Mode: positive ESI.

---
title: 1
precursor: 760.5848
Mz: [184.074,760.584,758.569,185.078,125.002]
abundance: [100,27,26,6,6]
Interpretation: Ion C42H83NO8P+, likely [M+H]+ of C42H82NO8P; structure open. This scan alone may not settle the call. (p = 0.87). RT = 10.4 min.
Peak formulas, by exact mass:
m/z 760.584 precursor
m/z 184.074 C5H15NO4P+

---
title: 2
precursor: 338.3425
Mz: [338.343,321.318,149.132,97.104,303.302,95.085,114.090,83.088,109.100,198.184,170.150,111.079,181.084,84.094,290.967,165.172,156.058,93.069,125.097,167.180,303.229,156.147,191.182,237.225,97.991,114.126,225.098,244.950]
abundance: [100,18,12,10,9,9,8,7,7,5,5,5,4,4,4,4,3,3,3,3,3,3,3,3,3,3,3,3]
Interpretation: Composition C22H44NO+; not identified further. RT = 10.3 min

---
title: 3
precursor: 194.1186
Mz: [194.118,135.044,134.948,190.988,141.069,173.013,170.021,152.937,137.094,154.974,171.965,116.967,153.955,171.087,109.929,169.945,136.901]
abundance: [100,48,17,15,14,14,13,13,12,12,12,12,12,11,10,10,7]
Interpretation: Tentative composition C11H16NO2+. This scan alone may not settle the call. RT = 10.3 min

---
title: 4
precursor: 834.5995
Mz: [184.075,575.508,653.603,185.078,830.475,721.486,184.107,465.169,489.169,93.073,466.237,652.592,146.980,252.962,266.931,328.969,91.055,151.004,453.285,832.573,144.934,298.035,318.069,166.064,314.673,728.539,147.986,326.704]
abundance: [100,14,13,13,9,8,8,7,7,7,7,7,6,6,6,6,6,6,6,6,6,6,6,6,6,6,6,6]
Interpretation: Probably PC 40:6, C48H84NO8P, as [M+H]+. (p = 0.75). RT = 10.6 min.
Peak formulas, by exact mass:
m/z 721.486 C41H70O8P+ (loss of C7H15N)
m/z 652.592 C40H78NO5+ (loss of C8H7O3P)
m/z 575.508 C37H67O4+
m/z 466.237 C24H37NO6P+
m/z 184.075 C5H15NO4P+
m/z 166.064 C5H13NO3P+
m/z 91.055 C7H7+

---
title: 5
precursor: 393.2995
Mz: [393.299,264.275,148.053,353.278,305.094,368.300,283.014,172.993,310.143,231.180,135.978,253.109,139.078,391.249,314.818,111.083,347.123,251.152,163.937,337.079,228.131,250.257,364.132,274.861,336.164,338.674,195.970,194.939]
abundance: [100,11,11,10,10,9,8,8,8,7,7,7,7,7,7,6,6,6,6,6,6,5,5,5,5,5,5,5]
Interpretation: Tentative composition C22H42NaO4+. This ion alone may not settle the call. RT = 10.6 min

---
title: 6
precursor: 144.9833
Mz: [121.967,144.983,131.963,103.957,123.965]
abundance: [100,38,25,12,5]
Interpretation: Tentative composition C5H2N2NaS+. The call may need more than this one scan. Some main peaks are unassigned, so the spectrum may be mixed. RT = 10.3 min

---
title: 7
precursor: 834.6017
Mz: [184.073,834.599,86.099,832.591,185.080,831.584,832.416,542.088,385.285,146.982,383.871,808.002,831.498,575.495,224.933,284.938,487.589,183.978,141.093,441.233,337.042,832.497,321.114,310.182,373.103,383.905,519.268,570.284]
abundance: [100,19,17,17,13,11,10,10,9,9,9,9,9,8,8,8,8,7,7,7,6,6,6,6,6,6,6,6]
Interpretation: Tentative composition C48H85NO8P+. RT = 10.5 min

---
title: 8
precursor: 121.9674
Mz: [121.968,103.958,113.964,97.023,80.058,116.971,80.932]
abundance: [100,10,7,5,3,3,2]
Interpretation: Reads as inorganic or metal-containing ion. (p = 0.65). RT = 10.3 min

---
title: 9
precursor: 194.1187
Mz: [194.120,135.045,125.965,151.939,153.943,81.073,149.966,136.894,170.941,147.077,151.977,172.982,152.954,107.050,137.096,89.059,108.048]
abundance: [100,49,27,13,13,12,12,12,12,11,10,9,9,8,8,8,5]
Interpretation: Precursor loses C3H9N to 135.045. RT = 10.6 min

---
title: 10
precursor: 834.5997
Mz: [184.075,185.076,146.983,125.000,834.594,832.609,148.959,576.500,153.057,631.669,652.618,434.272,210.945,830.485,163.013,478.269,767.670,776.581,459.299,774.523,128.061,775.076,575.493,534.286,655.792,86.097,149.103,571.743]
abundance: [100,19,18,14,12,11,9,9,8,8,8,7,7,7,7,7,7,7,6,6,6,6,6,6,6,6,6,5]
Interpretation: Probably PC 40:6, C48H84NO8P, as [M+H]+. (p = 0.79). RT = 10.4 min.
Peak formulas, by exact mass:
m/z 576.500 C36H66NO4+
m/z 434.272 C28H36NO3+
m/z 184.075 C5H15NO4P+
m/z 125.000 C2H6O4P+
m/z 86.097 C5H12N+

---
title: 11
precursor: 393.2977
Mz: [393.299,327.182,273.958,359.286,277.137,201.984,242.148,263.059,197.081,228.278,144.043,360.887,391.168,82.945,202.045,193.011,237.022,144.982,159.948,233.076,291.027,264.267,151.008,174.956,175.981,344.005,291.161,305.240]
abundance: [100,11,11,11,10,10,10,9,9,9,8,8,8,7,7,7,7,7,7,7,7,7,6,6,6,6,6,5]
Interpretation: Composition C22H42NaO4+; not identified further. This ion alone may not settle the call. RT = 10.6 min

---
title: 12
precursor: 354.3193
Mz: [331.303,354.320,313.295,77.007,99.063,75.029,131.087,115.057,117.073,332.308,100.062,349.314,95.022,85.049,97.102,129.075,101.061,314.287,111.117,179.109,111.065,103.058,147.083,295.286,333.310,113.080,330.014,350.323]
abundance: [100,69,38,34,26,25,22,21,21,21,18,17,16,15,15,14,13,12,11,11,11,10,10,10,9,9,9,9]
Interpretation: No annotation. RT = 10.5 min

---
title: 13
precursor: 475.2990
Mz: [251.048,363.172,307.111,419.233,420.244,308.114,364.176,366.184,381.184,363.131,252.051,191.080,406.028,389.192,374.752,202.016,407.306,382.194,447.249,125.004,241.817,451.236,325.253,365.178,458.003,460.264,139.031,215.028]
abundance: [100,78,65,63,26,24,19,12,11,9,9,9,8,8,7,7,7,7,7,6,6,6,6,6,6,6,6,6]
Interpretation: Ion C28H44O4P+, likely [M+H]+ of C28H43O4P; structure open. Class: Organic phosphoric acids and derivatives. (p = 0.84). RT = 10.3 min.
Peak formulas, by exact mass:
m/z 420.244 C24H37O4P+•
m/z 389.192 C22H30O4P+ (loss of C6H14)
m/z 363.172 C20H28O4P+ (loss of C8H16)
m/z 307.111 C16H20O4P+ (loss of C12H24)
m/z 251.048 C12H12O4P+
Candidates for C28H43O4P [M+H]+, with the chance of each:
bis(2,4-ditert-butylphenyl) hydrogen phosphate, CC(C)(C)c1ccc(OP(=O)(O)Oc2ccc(C(C)(C)C)cc2C(C)(C)C)c(C(C)(C)C)c1 0.30
bis(2,6-ditert-butylphenyl) hydrogen phosphate, CC(C)(C)c1cccc(C(C)(C)C)c1OP(=O)(O)Oc1c(C(C)(C)C)cccc1C(C)(C)C 0.07
CC(C)(C)CC(C)(C)c1ccc(OP(=O)(O)Oc2ccc(C(C)(C)CC(C)(C)C)cc2)cc1 0.04
bis(3,5-ditert-butylphenyl) hydrogen phosphate, CC(C)(C)c1cc(OP(=O)(O)Oc2cc(C(C)(C)C)cc(C(C)(C)C)c2)cc(C(C)(C)C)c1 0.03
other 0.56

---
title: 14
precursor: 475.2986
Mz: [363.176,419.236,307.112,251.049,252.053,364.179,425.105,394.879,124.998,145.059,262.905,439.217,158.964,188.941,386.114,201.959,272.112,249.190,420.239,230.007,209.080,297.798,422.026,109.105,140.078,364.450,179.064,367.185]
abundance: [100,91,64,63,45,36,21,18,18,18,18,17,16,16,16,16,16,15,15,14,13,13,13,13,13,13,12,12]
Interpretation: Tentative composition C28H44O4P+. RT = 10.3 min

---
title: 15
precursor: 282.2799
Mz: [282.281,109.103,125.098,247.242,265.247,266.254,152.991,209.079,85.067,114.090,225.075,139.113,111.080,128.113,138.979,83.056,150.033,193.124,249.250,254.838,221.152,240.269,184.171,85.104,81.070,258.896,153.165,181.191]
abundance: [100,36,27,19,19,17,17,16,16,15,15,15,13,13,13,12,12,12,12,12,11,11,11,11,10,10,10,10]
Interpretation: Tentative composition C18H36NO+. RT = 10.3 min

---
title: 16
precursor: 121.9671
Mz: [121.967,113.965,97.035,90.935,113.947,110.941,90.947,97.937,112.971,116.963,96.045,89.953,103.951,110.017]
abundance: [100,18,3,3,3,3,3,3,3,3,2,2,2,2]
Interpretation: Reads as inorganic or metal-containing ion. (p = 0.65). RT = 10.4 min

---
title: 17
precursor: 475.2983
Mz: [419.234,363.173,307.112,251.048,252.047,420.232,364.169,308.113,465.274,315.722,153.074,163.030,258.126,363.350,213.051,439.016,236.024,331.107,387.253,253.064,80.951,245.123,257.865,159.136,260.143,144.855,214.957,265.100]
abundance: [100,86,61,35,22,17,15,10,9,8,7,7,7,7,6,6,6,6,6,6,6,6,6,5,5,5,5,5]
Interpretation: Ion C28H44O4P+, likely [M+H]+ of C28H43O4P; structure open. (p = 0.80). RT = 10.3 min.
Peak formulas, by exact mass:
m/z 363.173 C20H28O4P+ (loss of C8H16)
m/z 307.112 C16H20O4P+ (loss of C12H24)
m/z 265.100 C14H18O3P+
m/z 253.064 C12H14O4P+
m/z 251.048 C12H12O4P+
Candidates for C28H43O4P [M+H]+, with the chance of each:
bis(2,4-ditert-butylphenyl) hydrogen phosphate, CC(C)(C)c1ccc(OP(=O)(O)Oc2ccc(C(C)(C)C)cc2C(C)(C)C)c(C(C)(C)C)c1 0.06
CC(C)(C)CC(C)(C)c1ccc(OP(=O)(O)Oc2ccc(C(C)(C)CC(C)(C)C)cc2)cc1 0.05
other 0.89

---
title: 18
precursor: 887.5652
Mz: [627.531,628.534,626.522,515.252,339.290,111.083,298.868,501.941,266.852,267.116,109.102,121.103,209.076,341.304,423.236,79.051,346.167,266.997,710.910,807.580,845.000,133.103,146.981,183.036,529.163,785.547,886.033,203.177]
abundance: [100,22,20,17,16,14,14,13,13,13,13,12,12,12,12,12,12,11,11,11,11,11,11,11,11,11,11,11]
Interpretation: Probably PI 38:4, C47H83O13P, as [M+H]+. RT = 10.6 min

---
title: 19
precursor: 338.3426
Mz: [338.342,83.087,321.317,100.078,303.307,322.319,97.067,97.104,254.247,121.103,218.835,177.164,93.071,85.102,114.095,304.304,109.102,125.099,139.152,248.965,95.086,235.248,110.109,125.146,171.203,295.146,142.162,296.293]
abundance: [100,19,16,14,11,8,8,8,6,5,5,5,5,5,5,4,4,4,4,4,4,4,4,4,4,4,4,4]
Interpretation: Ion C22H44NO+, likely [M+H]+ of C22H43NO; structure open. RT = 10.4 min

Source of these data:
MS platform: maXis 4G
Study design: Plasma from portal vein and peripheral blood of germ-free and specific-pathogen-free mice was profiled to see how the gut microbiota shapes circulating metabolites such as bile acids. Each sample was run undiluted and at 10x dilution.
Run type: blank
Data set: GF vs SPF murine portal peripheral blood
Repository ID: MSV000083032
